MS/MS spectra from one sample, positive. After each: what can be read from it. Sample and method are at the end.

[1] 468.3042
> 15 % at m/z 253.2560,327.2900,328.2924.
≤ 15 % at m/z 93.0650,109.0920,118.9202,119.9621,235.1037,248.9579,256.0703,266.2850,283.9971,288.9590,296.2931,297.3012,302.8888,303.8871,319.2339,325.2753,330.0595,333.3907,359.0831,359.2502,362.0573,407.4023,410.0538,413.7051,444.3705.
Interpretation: Composition C22H47NO7P+; not identified further. This scan alone may not settle the call. RT = 537 s

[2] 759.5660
> 15 % at m/z 184.0729 [C5H15NO4P+].
≤ 15 % at m/z 104.1072 [C5H14NO+],107.9620,118.9701,120.0820,185.0790,186.0772,267.1138,303.8038,342.7804,377.1391,407.0327,496.3489,521.2532,558.8207,560.5009 [C36H66NO3+],560.5769 [C38H74NO+],578.5062,597.6223,612.3713,669.2724,689.0222,689.4872 [C36H70N2O8P+],748.4858,756.5167,756.9667,757.5119,757.9958.
Interpretation: Tentative composition C41H80N2O8P+. RT = 827 s

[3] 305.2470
> 15 % at m/z 91.0547 [C7H7+],93.0687 [C7H9+],105.0697 [C8H9+],107.0857 [C8H11+],117.0702 [C9H9+],119.0838,121.1025,122.1019,131.0867,133.1015 [C10H13+],135.1153 [C10H15+],137.1309 [C10H17+],143.0864 [C11H11+],145.0977,147.0825,147.1167 [C11H15+],161.0953 [C11H13O+],161.1306 [C12H17+],163.1464 [C12H19+],171.1172,175.1109 [C12H15O+],175.1457,185.1327,189.1268 [C13H17O+],195.1324,207.1398,221.1514 [C14H21O2+],235.1670 [C15H23O2+].
Interpretation: Composition C20H33O2+; not identified further. Confidence 1.00. RT = 650 s

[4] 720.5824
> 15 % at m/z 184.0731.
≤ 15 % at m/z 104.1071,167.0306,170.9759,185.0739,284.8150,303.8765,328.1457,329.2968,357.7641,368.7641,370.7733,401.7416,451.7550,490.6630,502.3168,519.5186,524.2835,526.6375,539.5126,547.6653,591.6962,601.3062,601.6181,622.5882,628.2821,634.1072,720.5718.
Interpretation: Tentative composition C40H83NO7P+. This scan alone may not settle the call. RT = 774 s

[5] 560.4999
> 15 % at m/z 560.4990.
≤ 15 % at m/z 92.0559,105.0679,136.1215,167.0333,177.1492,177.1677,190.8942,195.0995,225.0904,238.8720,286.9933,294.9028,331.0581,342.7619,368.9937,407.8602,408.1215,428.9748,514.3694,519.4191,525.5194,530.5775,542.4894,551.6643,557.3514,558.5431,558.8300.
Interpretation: Composition C34H67NNaO3+; not identified further. This ion alone may not settle the call. RT = 822 s

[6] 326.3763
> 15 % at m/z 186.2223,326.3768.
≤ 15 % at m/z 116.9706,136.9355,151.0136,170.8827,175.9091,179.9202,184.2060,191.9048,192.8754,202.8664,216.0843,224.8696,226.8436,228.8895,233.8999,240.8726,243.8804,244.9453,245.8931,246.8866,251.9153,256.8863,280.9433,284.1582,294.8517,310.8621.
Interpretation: Tentative composition C22H48N+. RT = 635 s

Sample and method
Sample origin: Homo sapiens
Acquired on: maXis
Sample: method: aqueous extract, maXis; material: gastrointestinal mucosal biopsy or stool
Project: Human dataset
Keywords: Human, Gastrointestinal tract
Repository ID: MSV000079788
